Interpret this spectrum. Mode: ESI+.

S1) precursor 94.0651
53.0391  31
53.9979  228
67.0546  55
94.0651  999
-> Composition C6H8N+; not identified further. tR 639 s.

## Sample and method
Source given for the study: food fermentation metagenome
MS platform: Q Exactive
Preparation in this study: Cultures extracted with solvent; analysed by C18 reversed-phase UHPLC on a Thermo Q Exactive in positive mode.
Treatment: monoculture
Method: C18 RP-UHPLC positive, Q Exactive
Title: cheese cultures - Jan 2018
Tags: cheese, bacteria, fungi, untargeted
Repository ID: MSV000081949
